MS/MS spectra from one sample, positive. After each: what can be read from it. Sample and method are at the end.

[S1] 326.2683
55.0547:8[C4H7+] 57.0703:10[C4H9+] 60.0448:11[C2H6NO+] 67.0545:8[C5H7+] 69.0701:13[C5H9+] 80.0495:9[C5H6N+] 81.0700:14[C6H9+] 82.0652:65[C5H8N+] 83.0856:15[C6H11+] 87.0441:8[C4H7O2+] 89.0597:25 91.0542:11[C7H7+] 93.0698:18[C7H9+] 94.0651:17[C6H8N+] 95.0855:11[C7H11+] 97.1011:18[C7H13+] 105.0699:9[C8H9+] 107.0855:10[C8H11+] 109.1012:8[C8H13+] 110.0601:13[C6H8NO+] 112.0756:15[C6H10NO+] 119.0855:10[C9H11+] 133.0858:13 181.1587:13[C12H21O+] 290.2472:15[C19H32NO+] 308.2576:100[C19H34NO2+] 309.2610:9 326.2683:13[precursor]
Assignment: A weak lead: SPB 19:3;O3, C19H35NO3, [M+H]+. Confidence 0.73. Retention 2.7 min.

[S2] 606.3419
60.0812:2 86.0965:12[C5H12N+] 104.1069:13[C5H14NO+] 124.9998:5[C2H6O4P+] 184.0733:100[C5H15NO4P+] 185.0769:2
Assignment: Best ion formula, uncertain: C29H53NO10P+. Confidence 0.67. Retention 2.8 min.

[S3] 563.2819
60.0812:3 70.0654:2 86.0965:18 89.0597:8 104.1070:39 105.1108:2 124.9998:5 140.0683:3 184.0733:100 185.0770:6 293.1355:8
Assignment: Low-mass fragments fit 104.1070 C5H14NO+, 89.0597 C4H9O2+, 86.0965 C5H12N+. Retention 2.9 min.

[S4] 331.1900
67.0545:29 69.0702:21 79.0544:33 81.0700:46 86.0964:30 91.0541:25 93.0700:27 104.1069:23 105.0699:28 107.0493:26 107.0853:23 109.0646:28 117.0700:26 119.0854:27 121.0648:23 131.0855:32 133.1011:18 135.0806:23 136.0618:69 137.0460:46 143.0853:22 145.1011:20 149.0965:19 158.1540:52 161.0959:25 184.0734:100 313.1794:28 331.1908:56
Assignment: Mass differences fit H2O to 313.1794. Low-mass fragments fit 158.1540 C9H20NO+, 149.0965 C10H13O+, 145.1011 C11H13+, 143.0853 C11H11+, 135.0806 C9H11O+, 133.1011 C10H13+, 131.0855 C10H11+, 119.0854 C9H11+, 117.0700 C9H9+, 107.0853 C8H11+, 107.0493 C7H7O+, 105.0699 C8H9+, 104.1069 C5H14NO+, 93.0700 C7H9+, 91.0541 C7H7+, 86.0964 C5H12N+, 81.0700 C6H9+, 79.0544 C6H7+, 69.0702 C5H9+, 67.0545 C5H7+. Retention 2.8 min.

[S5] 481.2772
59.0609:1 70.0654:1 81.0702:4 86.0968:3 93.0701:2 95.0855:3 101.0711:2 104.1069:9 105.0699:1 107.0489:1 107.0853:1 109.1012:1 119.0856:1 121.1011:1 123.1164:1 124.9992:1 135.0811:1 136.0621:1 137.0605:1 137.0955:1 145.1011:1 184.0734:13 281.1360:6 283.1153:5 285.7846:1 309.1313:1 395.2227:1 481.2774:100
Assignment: Low-mass fragments fit 145.1011 C11H13+, 137.0605 C8H9O2+, 135.0811 C9H11O+, 123.1164 C9H15+, 121.1011 C9H13+, 119.0856 C9H11+, 109.1012 C8H13+, 107.0853 C8H11+, 105.0699 C8H9+, 104.1069 C5H14NO+, 101.0711 C4H9N2O+, 95.0855 C7H11+, 93.0701 C7H9+, 86.0968 C5H12N+, 81.0702 C6H9+, 70.0654 C4H8N+, 59.0609 C2H7N2+. Retention 3.1 min.

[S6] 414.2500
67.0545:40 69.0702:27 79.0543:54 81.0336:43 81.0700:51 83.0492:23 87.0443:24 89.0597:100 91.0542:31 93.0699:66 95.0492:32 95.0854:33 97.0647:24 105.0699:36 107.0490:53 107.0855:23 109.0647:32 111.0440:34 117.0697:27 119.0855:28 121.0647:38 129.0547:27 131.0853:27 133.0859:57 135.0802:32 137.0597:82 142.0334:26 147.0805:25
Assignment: Candidate ion formulas, none certain: C21H36NO7+ (score 0.24, explains 100%). Low-mass fragments fit 131.0853 C10H11+, 129.0547 C6H9O3+, 119.0855 C9H11+, 117.0697 C9H9+, 107.0855 C8H11+, 105.0699 C8H9+, 95.0854 C7H11+, 95.0492 C6H7O+, 93.0699 C7H9+, 91.0542 C7H7+, 89.0597 C4H9O2+, 87.0443 C4H7O2+, 81.0700 C6H9+, 81.0336 C5H5O+, 79.0543 C6H7+, 69.0702 C5H9+, 67.0545 C5H7+. Retention 3.2 min.

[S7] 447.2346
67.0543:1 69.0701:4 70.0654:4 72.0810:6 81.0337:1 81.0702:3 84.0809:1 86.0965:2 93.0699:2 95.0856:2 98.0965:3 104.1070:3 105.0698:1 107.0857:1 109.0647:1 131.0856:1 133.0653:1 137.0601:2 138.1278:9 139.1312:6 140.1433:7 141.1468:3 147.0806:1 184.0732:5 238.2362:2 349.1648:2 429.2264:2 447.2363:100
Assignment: Candidate ion formulas, none certain: C20H35N2O9+ (score 0.12, explains 80%). Mass differences fit H2O to 429.2264. Low-mass fragments fit 140.1433 C9H18N+, 138.1278 C9H16N+, 131.0856 C10H11+, 107.0857 C8H11+, 105.0698 C8H9+, 104.1070 C5H14NO+, 98.0965 C6H12N+, 95.0856 C7H11+, 93.0699 C7H9+, 86.0965 C5H12N+, 84.0809 C5H10N+, 81.0702 C6H9+, 81.0337 C5H5O+, 72.0810 C4H10N+, 70.0654 C4H8N+, 69.0701 C5H9+, 67.0543 C5H7+. Retention 3.0 min.

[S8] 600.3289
60.0812:5[C3H10N+] 86.0965:18[C5H12N+] 104.1069:64[C5H14NO+] 124.9998:7[C2H6O4P+] 184.0733:100[C5H15NO4P+] 185.0767:4 564.3100:4[C30H47NO7P+] 582.3188:2
Assignment: Likely formula C30H50NO9P ([M+H]+, ion C30H51NO9P+). Likely class: Glycerophospholipids. Confidence 0.73. Retention 3.1 min.

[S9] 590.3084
60.0812:4 86.0965:14[C5H12N+] 104.1069:31[C5H14NO+] 124.9998:6[C2H6O4P+] 184.0733:100[C5H15NO4P+] 185.0767:3
Assignment: Best ion formula, uncertain: C28H49NO10P+. Confidence 0.51. Retention 2.7 min.
Ranked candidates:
0.07 2-(prostaglandin G2)-glycero-3-phosphocholine, CCCCCC(C=CC1C2CC(OO2)C1CC=CCCCC(=O)OC(CO)COP(=O)([O-])OCC[N+](C)(C)C)OO as [M+H-H2O]+
0.04 CCC=CCC(O)C=CC1C2CC(OO2)C1CC=CCCCC(=O)OC(CO)COP(=O)([O-])OCC[N+](C)(C)C as [M+H]+ (in silico)
0.89 other

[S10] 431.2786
71.0494:85[C4H7O+] 79.0544:22[C6H7+] 81.0700:58[C6H9+] 87.0440:33[C4H7O2+] 89.0597:100 93.0698:35[C7H9+] 95.0855:28[C7H11+] 105.0697:31[C8H9+] 107.0856:28[C8H11+] 121.1012:20[C9H13+] 131.0856:21[C10H11+] 133.0860:47 135.1167:55[C10H15+] 137.0599:33[C8H9O2+] 140.1434:30 145.1013:51[C11H13+] 157.1014:21[C12H13+] 173.0957:39[C12H13O+] 181.1225:23[C11H17O2+] 213.1276:23[C15H17O+] 215.1428:21[C15H19O+] 225.1277:86[C16H17O+] 243.1378:42[C16H19O2+] 367.2640:36[C25H35O2+] 383.2577:22[C25H35O3+] 385.2742:46[C25H37O3+] 395.2577:91[C26H35O3+] 413.2708:45[C26H37O4+]
Assignment: Likely formula C26H38O5 ([M+H]+, ion C26H39O5+). Confidence 0.81. Retention 3.3 min.

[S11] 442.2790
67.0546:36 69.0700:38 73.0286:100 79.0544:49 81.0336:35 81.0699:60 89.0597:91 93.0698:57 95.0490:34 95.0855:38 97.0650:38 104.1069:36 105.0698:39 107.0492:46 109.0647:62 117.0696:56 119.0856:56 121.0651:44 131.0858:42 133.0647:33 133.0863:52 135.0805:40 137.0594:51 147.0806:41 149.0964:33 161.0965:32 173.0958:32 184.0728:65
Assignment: Low-mass fragments fit 149.0964 C10H13O+, 133.0863 C6H13O3+, 131.0858 C10H11+, 121.0651 C8H9O+, 119.0856 C9H11+, 117.0696 C9H9+, 107.0492 C7H7O+, 105.0698 C8H9+, 104.1069 C5H14NO+, 97.0650 C6H9O+, 95.0855 C7H11+, 93.0698 C7H9+, 89.0597 C4H9O2+, 81.0699 C6H9+, 81.0336 C5H5O+, 79.0544 C6H7+, 73.0286 C3H5O2+, 69.0700 C5H9+, 67.0546 C5H7+. Retention 2.9 min.

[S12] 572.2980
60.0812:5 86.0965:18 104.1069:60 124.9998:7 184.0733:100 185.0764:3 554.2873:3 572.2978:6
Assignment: Candidate ion formulas, none certain: C28H47NO9P+ (score 0.89, explains 91%). If right, neutral C28H46NO9P, [M+H]+. If C28H47NO9P+: assigned ions: 184.0733 C5H15NO4P+, 124.9998 C2H6O4P+, 104.1069 C5H14NO+, 86.0965 C5H12N+, 60.0812 C3H10N+. Retention 3.0 min.

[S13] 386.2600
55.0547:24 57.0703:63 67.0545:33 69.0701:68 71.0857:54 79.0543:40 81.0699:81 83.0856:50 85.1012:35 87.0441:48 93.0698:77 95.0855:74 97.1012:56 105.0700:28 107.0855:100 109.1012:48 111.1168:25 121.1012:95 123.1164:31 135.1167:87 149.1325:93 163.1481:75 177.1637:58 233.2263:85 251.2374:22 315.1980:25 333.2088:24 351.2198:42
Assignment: Low-mass fragments fit 163.1481 C12H19+, 149.1325 C11H17+, 135.1167 C10H15+, 123.1164 C9H15+, 121.1012 C9H13+, 111.1168 C8H15+, 109.1012 C8H13+, 107.0855 C8H11+, 105.0700 C8H9+, 97.1012 C7H13+, 95.0855 C7H11+, 93.0698 C7H9+, 87.0441 C4H7O2+, 85.1012 C6H13+, 83.0856 C6H11+, 81.0699 C6H9+, 79.0543 C6H7+, 71.0857 C5H11+, 69.0701 C5H9+, 67.0545 C5H7+, 57.0703 C4H9+, 55.0547 C4H7+. Retention 3.2 min.

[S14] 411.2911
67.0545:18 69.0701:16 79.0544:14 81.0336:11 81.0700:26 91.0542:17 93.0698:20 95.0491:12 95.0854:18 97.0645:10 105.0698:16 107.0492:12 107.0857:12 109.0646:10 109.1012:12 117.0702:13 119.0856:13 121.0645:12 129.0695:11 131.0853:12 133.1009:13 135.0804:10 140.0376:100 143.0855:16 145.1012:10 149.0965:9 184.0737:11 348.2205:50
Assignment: Low-mass fragments fit 149.0965 C10H13O+, 145.1012 C11H13+, 143.0855 C11H11+, 133.1009 C10H13+, 131.0853 C10H11+, 129.0695 C10H9+, 119.0856 C9H11+, 117.0702 C9H9+, 109.1012 C8H13+, 107.0857 C8H11+, 107.0492 C7H7O+, 105.0698 C8H9+, 95.0854 C7H11+, 93.0698 C7H9+, 91.0542 C7H7+, 81.0700 C6H9+, 81.0336 C5H5O+, 79.0544 C6H7+, 69.0701 C5H9+, 67.0545 C5H7+. Retention 3.2 min.

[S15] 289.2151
57.0703:29[C4H9+] 69.0701:21[C5H9+] 71.0858:22[C5H11+] 79.0544:20[C6H7+] 81.0700:40[C6H9+] 83.0858:25[C6H11+] 88.0757:38 91.0543:24[C7H7+] 93.0698:35[C7H9+] 95.0853:25[C7H11+] 105.0699:38[C8H9+] 106.0862:85 107.0852:46[C8H11+] 109.0647:25[C7H9O+] 116.0706:37 117.0696:23[C9H9+] 118.1226:27 119.0854:36[C9H11+] 121.1010:20[C9H13+] 131.0855:25[C10H11+] 133.1011:26[C10H13+] 135.0802:26[C9H11O+] 145.1011:35[C11H13+] 187.1110:19[C13H15O+] 189.1271:21[C13H17O+] 261.2206:19[C18H29O+] 271.1680:21 289.2151:100[precursor]
Assignment: Composition C19H29O2+; not identified further. Confidence 0.98. Retention 3.5 min.

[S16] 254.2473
55.0547:5[C4H7+] 56.0499:11[C3H6N+] 57.0703:4[C4H9+] 67.0546:8[C5H7+] 69.0701:8[C5H9+] 71.0857:3[C5H11+] 79.0543:5[C6H7+] 81.0700:10[C6H9+] 82.0652:4[C5H8N+] 83.0493:2[C5H7O+] 83.0856:7[C6H11+] 86.0602:2[C4H8NO+] 87.0441:29 93.0697:5[C7H9+] 95.0855:9[C7H11+] 97.0647:3[C6H9O+] 97.1010:4[C7H13+] 107.0854:3[C8H11+] 109.1011:6[C8H13+] 121.1012:4[C9H13+] 131.0703:3 135.1166:3[C10H15+] 171.1169:4 181.1588:3[C12H21O+] 224.2373:15[C15H30N+] 236.2368:9[C16H30N+] 237.1637:3 254.2476:100[precursor]
Assignment: Composition C16H32NO+; not identified further. Confidence 1.00. Retention 3.6 min.

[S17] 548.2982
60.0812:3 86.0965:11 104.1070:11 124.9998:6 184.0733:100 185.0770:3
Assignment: Low-mass fragments fit 104.1070 C5H14NO+, 86.0965 C5H12N+. Retention 2.8 min.

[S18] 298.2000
67.0546:6[C5H7+] 73.0286:5[C3H5O2+] 79.0545:3 80.0497:5 81.0701:6[C6H9+] 87.0441:100[C4H7O2+] 89.0597:6 91.0542:5[C7H7+] 93.0699:7[C7H9+] 95.0857:5[C7H11+] 97.0653:4 105.0700:8[C8H9+] 119.0856:6[C9H11+] 121.1013:5[C9H13+] 129.0700:7[C10H9+] 131.0703:7[C6H11O3+] 131.0856:6[C10H11+] 133.1012:5[C10H13+] 143.0855:5[C11H11+] 145.1012:7[C11H13+] 147.0806:7[C10H11O+] 169.1011:5[C13H13+] 171.1164:3 175.0963:13[C8H15O4+] 184.0973:4[C9H14NO3+] 195.1203:5 237.1639:4 298.2003:15[precursor]
Assignment: Likely formula C16H24O4 ([M+NH4]+, ion C16H28NO4+). Confidence 0.84. Retention 3.0 min.

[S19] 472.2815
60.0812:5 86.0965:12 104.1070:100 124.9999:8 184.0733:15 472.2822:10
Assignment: Candidate ion formulas, none certain: C24H43NO6P+ (score 0.59, explains 96%). If right, neutral C24H42NO6P, [M+H]+. If C24H43NO6P+: peaks explained: 184.0733 C5H15NO4P+, 124.9999 C2H6O4P+, 104.1070 C5H14NO+, 86.0965 C5H12N+, 60.0812 C3H10N+. Retention 3.4 min.

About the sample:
Source given for the study: environmental samples
Instrument: Q Exactive
Preparation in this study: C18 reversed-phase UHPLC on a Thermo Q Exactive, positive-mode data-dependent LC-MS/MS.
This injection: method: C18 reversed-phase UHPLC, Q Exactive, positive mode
Title: EMP 500 Metabolomics
Tags: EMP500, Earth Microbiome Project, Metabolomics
